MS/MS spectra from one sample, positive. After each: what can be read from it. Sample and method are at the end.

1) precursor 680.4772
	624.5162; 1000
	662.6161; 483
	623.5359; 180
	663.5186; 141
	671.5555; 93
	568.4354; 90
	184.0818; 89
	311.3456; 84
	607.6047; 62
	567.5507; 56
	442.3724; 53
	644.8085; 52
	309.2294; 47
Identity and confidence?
Best ion formula, uncertain: C42H67NO4P+. Another ion of the same compound would help confirm this. Much of the strong signal is not assigned to this ion. Elutes at 3072 s.

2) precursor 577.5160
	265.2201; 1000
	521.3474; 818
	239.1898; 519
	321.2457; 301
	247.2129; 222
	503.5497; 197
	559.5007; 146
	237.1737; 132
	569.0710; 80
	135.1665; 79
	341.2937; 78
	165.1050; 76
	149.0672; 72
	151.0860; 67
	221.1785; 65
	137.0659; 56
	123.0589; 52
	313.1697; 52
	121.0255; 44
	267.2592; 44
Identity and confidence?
Best ion formula, uncertain: C37H69O4+. This scan alone may not settle the call. Much of the strong signal is not assigned to this ion. Elutes at 3079 s.

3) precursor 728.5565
	392.2708; 1000
	390.2618; 840 "C23H36NO4+"
	710.5760; 236
	337.2425; 221
	339.2605; 165
	364.2441; 118
	669.4980; 64
	365.2621; 54
	587.5695; 43
Identity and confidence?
Ion C41H79NO7P+, likely [M+H]+ of C41H78NO7P; structure open. Likely class: Glycerophospholipids. This scan alone may not settle the call. Elutes at 3081 s.

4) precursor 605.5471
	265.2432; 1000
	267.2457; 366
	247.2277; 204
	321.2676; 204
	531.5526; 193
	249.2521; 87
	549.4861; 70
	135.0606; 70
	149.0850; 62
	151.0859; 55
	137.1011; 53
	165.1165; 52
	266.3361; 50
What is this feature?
The ion is C39H73O4+. This scan alone may not settle the call. Elutes at 3082 s.

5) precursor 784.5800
	184.0160; 1000 "C7H7NO3P+"
	643.6053; 281
	725.5373; 271
	724.5331; 267
	185.0014; 65
Best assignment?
Best ion formula, uncertain: C44H83NO8P+. Elutes at 3084 s.

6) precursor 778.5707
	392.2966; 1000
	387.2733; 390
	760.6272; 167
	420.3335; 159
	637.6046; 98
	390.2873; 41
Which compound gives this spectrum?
Best ion formula, uncertain: C45H81NO7P+. Elutes at 3088 s.

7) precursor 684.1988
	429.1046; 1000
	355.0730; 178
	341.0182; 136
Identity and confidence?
Reads as siloxane background ion. This scan alone may not settle the call. Elutes at 3095 s.

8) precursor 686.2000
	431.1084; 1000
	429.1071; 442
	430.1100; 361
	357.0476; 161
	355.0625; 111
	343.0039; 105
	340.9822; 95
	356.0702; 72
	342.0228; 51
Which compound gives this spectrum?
Reads as siloxane background ion. This scan alone may not settle the call. Elutes at 3095 s.

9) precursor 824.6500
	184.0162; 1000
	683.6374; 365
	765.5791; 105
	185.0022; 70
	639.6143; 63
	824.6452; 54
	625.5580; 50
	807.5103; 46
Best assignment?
Best ion formula, uncertain: C48H91NO7P+. This scan alone may not settle the call. Elutes at 3113 s.

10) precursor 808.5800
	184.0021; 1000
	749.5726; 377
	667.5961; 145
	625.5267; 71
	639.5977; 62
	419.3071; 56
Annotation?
Tentatively the lipid PC 38:5 (C46H82NO8P, [M+H]+). This scan alone may not settle the call. Elutes at 3114 s.

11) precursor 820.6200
	184.0059; 1000
	679.6096; 311
	761.6588; 202
	549.5089; 62
	635.6379; 56
	760.6004; 50 "C46H83NO5P+ loss of C2H4O2"
	552.4344; 49 "C29H63NO6P+"
	184.9339; 47
What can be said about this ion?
Best ion formula, uncertain: C48H87NO7P+. This scan alone may not settle the call. Elutes at 3115 s.

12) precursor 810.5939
	184.0229; 1000 "C7H6NO5+"
	751.5543; 581
	627.5663; 115 "C42H75O3+"
	625.5721; 102 "C39H77O5+"
	669.5981; 100
	655.6027; 53 "C44H79O3+"
	750.5634; 51
Which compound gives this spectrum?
Tentatively the lipid PC 38:4 (C46H84NO8P, [M+H]+). This scan alone may not settle the call. Elutes at 3117 s.

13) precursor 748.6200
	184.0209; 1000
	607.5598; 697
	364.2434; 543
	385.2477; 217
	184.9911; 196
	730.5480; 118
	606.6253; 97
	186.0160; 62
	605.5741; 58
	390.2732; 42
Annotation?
Best ion formula, uncertain: C42H87NO7P+. This scan alone may not settle the call. Elutes at 3119 s.

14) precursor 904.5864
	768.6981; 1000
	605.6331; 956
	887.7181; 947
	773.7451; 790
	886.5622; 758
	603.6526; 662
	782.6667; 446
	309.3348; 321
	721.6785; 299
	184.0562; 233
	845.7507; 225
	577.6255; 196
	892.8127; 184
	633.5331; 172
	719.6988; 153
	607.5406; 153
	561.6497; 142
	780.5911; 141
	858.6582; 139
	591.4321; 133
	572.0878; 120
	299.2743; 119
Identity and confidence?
Best ion formula, uncertain: C47H87NO13P+. Elutes at 3124 s.

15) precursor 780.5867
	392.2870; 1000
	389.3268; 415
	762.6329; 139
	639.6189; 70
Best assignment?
Best ion formula, uncertain: C45H83NO7P+. Elutes at 3131 s.

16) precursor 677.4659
	565.3421; 1000 "C35H50O4P+"
	509.2791; 370 "C31H42O4P+"
	439.2016; 223 "C26H32O4P+"
	383.1387; 114 "C22H24O4P+"
	621.4044; 82 "C39H58O4P+ loss of C4H8"
Identity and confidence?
Best ion formula, uncertain: C43H66O4P+. Elutes at 3135 s.

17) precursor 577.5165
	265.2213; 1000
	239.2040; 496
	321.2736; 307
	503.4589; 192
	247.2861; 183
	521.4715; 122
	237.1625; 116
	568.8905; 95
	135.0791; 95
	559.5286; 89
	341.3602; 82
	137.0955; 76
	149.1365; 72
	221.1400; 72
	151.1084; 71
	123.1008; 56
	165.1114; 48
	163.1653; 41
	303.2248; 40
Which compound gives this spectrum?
Best ion formula, uncertain: C37H69O4+. Elutes at 3140 s.

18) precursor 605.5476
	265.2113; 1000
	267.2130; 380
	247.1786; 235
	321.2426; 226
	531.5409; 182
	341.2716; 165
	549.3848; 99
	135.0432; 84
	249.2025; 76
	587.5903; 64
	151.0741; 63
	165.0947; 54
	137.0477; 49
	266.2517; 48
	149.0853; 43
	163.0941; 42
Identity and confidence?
The ion is C39H73O4+. This scan alone may not settle the call. Elutes at 3145 s.

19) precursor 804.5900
	420.3619; 1000 "C30H46N+"
	385.2748; 274 "C28H35N+•"
	184.0392; 146 "C11H6NO2+"
	786.6621; 140
	605.6302; 107
	760.6075; 72
	761.6005; 40
Identity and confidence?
The ion is C47H83NO7P+. This scan alone may not settle the call. Elutes at 3148 s.

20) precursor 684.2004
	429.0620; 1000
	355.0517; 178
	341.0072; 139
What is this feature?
Reads as siloxane background ion. This scan alone may not settle the call. Elutes at 3159 s.

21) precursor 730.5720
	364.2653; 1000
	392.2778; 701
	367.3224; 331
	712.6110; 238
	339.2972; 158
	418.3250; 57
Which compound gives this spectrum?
Best ion formula, uncertain: C41H81NO7P+. Elutes at 3164 s.

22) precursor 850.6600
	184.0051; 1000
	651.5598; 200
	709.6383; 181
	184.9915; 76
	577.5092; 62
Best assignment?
Best ion formula, uncertain: C50H93NO7P+. This scan alone may not settle the call. Much of the strong signal is not assigned to this ion. Elutes at 3167 s.

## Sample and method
Sample origin: Homo sapiens
MS platform: LTQ Orbitrap Velos
Preparation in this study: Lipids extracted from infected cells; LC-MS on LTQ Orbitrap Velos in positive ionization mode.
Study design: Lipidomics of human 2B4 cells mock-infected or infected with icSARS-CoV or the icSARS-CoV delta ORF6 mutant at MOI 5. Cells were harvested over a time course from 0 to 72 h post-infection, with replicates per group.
Time: 24 h post-infection
Treatment: mock infection
Strain: 2B4
Method: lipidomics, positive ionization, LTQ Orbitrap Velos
Dose: MOI 5
Material: cells
Project: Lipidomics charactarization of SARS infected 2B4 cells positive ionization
Keywords: proteomics
